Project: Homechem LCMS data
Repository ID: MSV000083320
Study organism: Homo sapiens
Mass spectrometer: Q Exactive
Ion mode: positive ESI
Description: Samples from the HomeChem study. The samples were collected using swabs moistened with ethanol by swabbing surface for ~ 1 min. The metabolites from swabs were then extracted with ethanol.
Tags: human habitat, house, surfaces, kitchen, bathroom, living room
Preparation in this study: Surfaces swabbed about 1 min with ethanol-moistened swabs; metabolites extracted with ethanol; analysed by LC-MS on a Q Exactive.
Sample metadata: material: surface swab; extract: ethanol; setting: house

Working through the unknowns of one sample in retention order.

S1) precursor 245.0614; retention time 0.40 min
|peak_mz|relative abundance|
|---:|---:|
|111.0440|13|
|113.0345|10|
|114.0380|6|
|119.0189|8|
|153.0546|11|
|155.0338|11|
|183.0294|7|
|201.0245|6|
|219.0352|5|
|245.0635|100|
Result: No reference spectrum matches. No confident formula.

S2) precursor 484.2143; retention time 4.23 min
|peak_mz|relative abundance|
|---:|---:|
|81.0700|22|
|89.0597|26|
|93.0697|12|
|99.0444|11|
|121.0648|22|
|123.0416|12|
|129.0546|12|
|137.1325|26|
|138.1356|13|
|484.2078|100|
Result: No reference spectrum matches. No confident formula. By mass alone: 137.1325 C10H17+, 129.0546 C6H9O3+, 121.0648 C8H9O+, 99.0444 C5H7O2+, 93.0697 C7H9+, 89.0597 C4H9O2+, 81.0700 C6H9+.

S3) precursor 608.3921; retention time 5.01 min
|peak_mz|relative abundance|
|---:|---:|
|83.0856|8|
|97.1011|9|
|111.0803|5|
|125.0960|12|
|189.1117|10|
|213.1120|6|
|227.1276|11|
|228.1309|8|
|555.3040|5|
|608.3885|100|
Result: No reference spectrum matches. No confident formula. By mass alone: 125.0960 C8H13O+, 111.0803 C7H11O+, 97.1011 C7H13+, 83.0856 C6H11+.

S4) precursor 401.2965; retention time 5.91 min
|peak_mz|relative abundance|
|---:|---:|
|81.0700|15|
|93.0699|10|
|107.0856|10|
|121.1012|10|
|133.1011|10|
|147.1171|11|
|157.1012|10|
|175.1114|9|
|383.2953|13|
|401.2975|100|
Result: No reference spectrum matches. No confident formula. By mass alone: 157.1012 C12H13+, 147.1171 C11H15+, 133.1011 C10H13+, 121.1012 C9H13+, 107.0856 C8H11+, 93.0699 C7H9+, 81.0700 C6H9+.
